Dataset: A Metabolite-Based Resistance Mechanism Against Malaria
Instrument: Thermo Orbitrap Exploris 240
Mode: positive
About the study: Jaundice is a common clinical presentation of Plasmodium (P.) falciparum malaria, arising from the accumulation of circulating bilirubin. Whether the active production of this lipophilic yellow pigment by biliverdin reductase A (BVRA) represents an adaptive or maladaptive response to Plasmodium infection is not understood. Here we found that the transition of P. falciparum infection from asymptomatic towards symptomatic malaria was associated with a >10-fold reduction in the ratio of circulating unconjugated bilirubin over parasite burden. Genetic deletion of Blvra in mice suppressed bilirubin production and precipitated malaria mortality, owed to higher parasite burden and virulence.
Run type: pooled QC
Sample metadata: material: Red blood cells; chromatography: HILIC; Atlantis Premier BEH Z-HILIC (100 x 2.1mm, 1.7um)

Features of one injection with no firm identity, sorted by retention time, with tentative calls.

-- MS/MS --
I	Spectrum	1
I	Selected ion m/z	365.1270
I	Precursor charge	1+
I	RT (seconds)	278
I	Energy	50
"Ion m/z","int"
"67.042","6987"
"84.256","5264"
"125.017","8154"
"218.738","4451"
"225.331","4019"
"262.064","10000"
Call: Likely formula C16H20N4O4S ([M+H]+, ion C16H21N4O4S+).
Assigned peaks: 125.017: C5H5N2S+; 262.064: C12H12N3O2S+
Candidates for C16H20N4O4S [M+H]+, with the chance of each: Hydroxytorasemide, CC(C)NC(=O)NS(=O)(=O)c1cnccc1Nc1cccc(CO)c1: 27%; 4'-hydroxy torasemide, Cc1cc(Nc2ccncc2S(=O)(=O)NC(=O)NC(C)C)ccc1O: 18%; none of these: 55%

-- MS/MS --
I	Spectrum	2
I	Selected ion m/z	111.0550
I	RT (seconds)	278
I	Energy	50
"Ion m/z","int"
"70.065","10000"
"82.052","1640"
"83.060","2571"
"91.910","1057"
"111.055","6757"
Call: Likely formula C5H6N2O ([M+H]+, ion C5H7N2O+). The spectrum may be mixed.

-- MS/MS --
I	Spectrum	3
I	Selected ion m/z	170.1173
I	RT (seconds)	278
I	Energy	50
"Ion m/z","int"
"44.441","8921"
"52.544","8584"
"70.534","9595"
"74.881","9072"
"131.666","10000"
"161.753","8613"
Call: Composition C9H16NO2+; not identified further. This scan alone may not settle the call. Some main peaks are unassigned, so the spectrum may be mixed.

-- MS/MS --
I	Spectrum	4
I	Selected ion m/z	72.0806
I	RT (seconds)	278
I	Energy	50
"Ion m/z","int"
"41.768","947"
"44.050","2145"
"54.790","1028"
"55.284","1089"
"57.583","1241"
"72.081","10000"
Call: Composition C4H10N+; not identified further. This scan alone may not settle the call.

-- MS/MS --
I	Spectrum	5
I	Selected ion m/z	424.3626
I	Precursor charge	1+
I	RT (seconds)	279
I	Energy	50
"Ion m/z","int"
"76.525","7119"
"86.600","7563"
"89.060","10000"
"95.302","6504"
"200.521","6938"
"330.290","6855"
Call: Tentative composition C22H50NO6+. This scan alone may not settle the call. Some main peaks are unassigned, so the spectrum may be mixed.

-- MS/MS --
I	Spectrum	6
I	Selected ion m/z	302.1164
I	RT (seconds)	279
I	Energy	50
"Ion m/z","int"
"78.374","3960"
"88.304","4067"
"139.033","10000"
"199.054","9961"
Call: Likely formula C12H19N3O4S ([M+H]+, ion C12H20N3O4S+). This scan alone may not settle the call.
Assigned peaks: 139.033: C6H7N2S+; 199.054: C8H11N2O2S+
Candidates for C12H19N3O4S [M+H]+, with the chance of each: COC(=O)CSc1ncc(CC(C(=O)[O-])[N+](C)(C)C)[nH]1 (in silico): 14%; none of these: 86%

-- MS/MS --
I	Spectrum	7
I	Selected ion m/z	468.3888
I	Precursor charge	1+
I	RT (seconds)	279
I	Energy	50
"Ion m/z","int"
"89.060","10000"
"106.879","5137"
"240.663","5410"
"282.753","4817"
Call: Tentative composition C24H54NO7+. This scan alone may not settle the call. Some main peaks are unassigned, so the spectrum may be mixed.

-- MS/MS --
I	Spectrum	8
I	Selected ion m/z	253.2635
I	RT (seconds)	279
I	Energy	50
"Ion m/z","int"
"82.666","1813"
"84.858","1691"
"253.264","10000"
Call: Composition C16H33N2+; not identified further. This scan alone may not settle the call.
